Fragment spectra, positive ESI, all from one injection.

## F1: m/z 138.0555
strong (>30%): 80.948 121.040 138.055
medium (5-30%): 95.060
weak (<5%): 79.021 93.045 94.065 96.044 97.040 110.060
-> Best ion formula, uncertain: C7H8NO2+. tR 0.7 min.

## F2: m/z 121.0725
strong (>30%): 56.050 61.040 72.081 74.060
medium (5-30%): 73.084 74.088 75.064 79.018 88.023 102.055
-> Best ion formula, uncertain: C2H9N4O2+. This scan alone may not settle the call. Some main peaks are unassigned, so the spectrum may be mixed. tR 0.7 min.

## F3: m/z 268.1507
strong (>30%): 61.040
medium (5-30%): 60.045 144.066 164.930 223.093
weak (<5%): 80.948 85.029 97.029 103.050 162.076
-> Neutral losses: C2H7N to 223.093. Low-mass fragments fit 144.066 C6H10NO3+, 60.045 C2H6NO+. Formula candidates: C9H22N3O6+ 0.28. tR 0.7 min.

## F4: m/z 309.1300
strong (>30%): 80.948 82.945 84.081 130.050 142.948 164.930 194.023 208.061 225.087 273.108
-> Ion formula C11H21N2O8+; adduct and structure open. This scan alone may not settle the call. tR 0.7 min.

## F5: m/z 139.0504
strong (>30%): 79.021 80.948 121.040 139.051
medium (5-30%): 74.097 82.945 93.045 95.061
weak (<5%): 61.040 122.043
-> [M+H]+ of C6H6N2O2, probably Urocanic acid, O=C(O)C=Cc1cnc[nH]1. tR 0.7 min.

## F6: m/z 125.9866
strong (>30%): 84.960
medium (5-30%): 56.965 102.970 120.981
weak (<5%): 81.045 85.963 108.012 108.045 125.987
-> Probably not a sample metabolite as such: calcium adduct ion, CaC3H4NO2+. (p = 0.65). tR 0.7 min.

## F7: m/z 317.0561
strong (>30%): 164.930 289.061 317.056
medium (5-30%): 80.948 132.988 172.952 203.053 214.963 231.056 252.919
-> Neutral losses: CO to 289.061, C3H2O3 to 231.056. tR 0.8 min.

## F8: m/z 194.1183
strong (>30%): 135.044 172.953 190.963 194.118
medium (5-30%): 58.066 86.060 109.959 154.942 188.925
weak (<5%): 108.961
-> Ion formula C11H16NO2+; adduct and structure open. This scan alone may not settle the call. tR 0.8 min.

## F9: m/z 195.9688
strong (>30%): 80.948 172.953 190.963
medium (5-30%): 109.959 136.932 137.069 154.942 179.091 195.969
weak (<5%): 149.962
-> Likely inorganic or metal-containing ion. (p = 0.80). tR 0.8 min.

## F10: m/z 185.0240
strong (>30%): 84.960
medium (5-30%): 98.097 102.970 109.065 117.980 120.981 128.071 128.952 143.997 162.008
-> Likely inorganic or metal-containing ion. This scan alone may not settle the call. (p = 0.78). tR 0.8 min.

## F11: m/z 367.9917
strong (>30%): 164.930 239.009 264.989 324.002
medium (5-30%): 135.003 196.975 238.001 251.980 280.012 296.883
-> Likely metal adduct ion. (p = 0.78). tR 0.8 min.

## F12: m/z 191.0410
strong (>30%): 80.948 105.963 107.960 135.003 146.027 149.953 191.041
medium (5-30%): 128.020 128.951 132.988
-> Unknown. tR 0.8 min.

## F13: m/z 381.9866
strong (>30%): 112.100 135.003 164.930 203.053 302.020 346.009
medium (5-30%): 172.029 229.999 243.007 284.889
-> Neutral losses: HCl to 346.009, HPO3 to 302.020. tR 0.8 min.

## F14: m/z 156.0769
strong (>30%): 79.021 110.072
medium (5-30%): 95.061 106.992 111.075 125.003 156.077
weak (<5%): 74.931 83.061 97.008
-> [M+H]+ of C6H9N3O2, probably histidine, NC(Cc1c[nH]cn1)C(=O)O. Class: Carboxylic acids and derivatives. This scan alone may not settle the call. (p = 0.88). tR 0.8 min.
Candidates for C6H9N3O2 [M+H]+, with the chance of each: histidine, NC(Cc1c[nH]cn1)C(=O)O 0.88; other 0.12
Annotated peaks: 156.077 precursor; 110.072 C5H8N3+ histidine immonium; 95.061 C5H7N2+ loss of CH3NO2

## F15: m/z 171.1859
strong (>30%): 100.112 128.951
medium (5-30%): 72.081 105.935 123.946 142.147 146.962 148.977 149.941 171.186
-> Likely formula C10H22N2 ([M+H]+, ion C10H23N2+). (p = 0.84). tR 0.8 min.
Annotated peaks: 171.186 precursor; 100.112 C6H14N+ loss of C4H9N; 72.081 C4H10N+ loss of C6H13N

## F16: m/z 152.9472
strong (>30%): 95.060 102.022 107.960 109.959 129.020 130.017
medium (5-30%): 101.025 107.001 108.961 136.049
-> No confident match or formula. tR 0.8 min.

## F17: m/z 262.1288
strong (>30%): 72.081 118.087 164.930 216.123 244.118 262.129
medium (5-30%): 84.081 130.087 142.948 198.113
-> Best ion formula, uncertain: C11H20NO6+. Class: Carboxylic acids and derivatives. (p = 0.76). tR 0.8 min.
Candidates for C11H21NO7 [M+H-H2O]+, with the chance of each: N-(1-Deoxy-1-fructosyl)valine, CC(C)C(NCC1(O)OC(CO)C(O)C1O)C(=O)O 0.17; CC(C)C(NCC(=O)C(O)C(O)C(O)CO)C(=O)O 0.06; other 0.77
Annotated peaks: 262.129 precursor; 244.118 C11H18NO5+ loss of H2O; 216.123 C10H18NO4+ loss of CH2O2; 198.113 C10H16NO3+ loss of CH2O2 + H2O; 130.087 C6H12NO2+; 118.087 C5H12NO2+; 84.081 C5H10N+; 72.081 C4H10N+

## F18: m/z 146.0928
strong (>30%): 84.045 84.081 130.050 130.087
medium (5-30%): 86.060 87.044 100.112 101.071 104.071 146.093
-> Likely formula C5H11N3O2 ([M+H]+, ion C5H12N3O2+). tR 0.9 min.

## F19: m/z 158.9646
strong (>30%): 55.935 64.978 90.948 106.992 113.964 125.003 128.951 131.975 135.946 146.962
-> Likely inorganic or metal-containing ion. (p = 0.80). tR 0.9 min.

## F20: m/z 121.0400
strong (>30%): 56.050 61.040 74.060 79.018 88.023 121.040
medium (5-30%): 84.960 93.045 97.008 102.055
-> Best ion formula, uncertain: C6H5N2O+. Some main peaks are unassigned, so the spectrum may be mixed. tR 0.9 min.

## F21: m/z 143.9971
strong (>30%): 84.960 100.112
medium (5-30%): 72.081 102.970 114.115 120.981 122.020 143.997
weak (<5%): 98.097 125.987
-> Probably not a sample metabolite as such: calcium adduct ion, CaC4H5N2Na+. This scan alone may not settle the call. (p = 0.78). tR 0.9 min.

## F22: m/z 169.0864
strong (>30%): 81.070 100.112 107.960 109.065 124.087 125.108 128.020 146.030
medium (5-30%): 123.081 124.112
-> Best ion formula, uncertain: C9H13O3+. This scan alone may not settle the call. Some main peaks are unassigned, so the spectrum may be mixed. tR 0.9 min.

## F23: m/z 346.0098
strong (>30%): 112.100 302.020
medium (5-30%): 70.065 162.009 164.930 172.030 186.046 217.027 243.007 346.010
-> Neutral losses: CO2 to 302.020. Low-mass fragments fit 70.065 C4H8N+. tR 0.9 min.

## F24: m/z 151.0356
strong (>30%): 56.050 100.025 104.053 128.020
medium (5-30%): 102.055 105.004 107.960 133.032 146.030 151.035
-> Probably not a sample metabolite as such: magnesium adduct ion, MgC5H7N2O2+. This scan alone may not settle the call. (p = 0.77). tR 0.9 min.

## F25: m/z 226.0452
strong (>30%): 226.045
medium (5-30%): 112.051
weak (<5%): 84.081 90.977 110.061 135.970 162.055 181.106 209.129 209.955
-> Unassigned. tR 1.0 min.

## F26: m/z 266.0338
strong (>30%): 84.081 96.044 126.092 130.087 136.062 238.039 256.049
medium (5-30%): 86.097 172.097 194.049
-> Neutral losses: CO to 238.039. Low-mass fragments fit 130.087 C6H12NO2+, 126.092 C7H12NO+, 84.081 C5H10N+. tR 1.0 min.

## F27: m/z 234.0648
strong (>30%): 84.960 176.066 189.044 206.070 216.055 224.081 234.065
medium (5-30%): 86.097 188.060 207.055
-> Probably not a sample metabolite as such: calcium adduct ion, CaC7H16NO5+. (p = 0.56). tR 1.0 min.

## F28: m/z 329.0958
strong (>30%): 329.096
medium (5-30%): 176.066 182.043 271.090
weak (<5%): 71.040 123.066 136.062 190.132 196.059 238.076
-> Likely formula C11H18N2O8 ([M+Na]+, ion C11H18N2NaO8+). tR 1.0 min.

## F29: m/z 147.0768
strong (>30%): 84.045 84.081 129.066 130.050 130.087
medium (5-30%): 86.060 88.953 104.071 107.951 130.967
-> Likely formula C5H10N2O3 ([M+H]+, ion C5H11N2O3+). (p = 0.91). tR 1.0 min.
Candidates for C5H10N2O3 [M+H]+, with the chance of each: beta-Ureidoisobutyric acid, CC(CNC(N)=O)C(=O)O 0.24; Glutamine, NC(=O)CCC(N)C(=O)O 0.17; other 0.59
Annotated peaks: 130.050 C5H8NO3+ loss of NH3; 129.066 C5H9N2O2+ loss of H2O; 104.071 C4H10NO2+ loss of HNCO; 86.060 C4H8NO+ loss of CH3NO2; 84.045 C4H6NO+ loss of CH5NO2

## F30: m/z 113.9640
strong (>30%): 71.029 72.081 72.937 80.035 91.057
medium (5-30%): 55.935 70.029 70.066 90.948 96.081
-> Probably not a sample metabolite as such: iron adduct ion, FeC2H4NO+. This scan alone may not settle the call. (p = 0.95). tR 1.0 min.

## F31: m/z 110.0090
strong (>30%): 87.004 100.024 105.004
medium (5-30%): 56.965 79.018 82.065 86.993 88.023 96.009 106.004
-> Probably not a sample metabolite as such: magnesium adduct ion, MgC3H4NO2+. (p = 0.94). tR 1.0 min.

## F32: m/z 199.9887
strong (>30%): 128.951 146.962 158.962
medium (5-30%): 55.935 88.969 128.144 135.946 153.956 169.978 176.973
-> Likely inorganic or metal-containing ion. (p = 0.80). tR 1.0 min.

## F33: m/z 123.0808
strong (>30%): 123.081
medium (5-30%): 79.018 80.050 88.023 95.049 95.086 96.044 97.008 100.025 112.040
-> Ion formula C8H11O+; adduct and structure open. May be an in-source fragment. tR 1.0 min.

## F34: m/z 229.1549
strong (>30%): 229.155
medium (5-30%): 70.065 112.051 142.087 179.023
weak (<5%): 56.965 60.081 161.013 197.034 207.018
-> Best ion formula, uncertain: C11H21N2O3+. tR 1.0 min.

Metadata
Organism or sample type: Rattus norvegicus
Instrument: Q Exactive
Sex: male
Data set: Nicotine Feeding Response Metabolomics
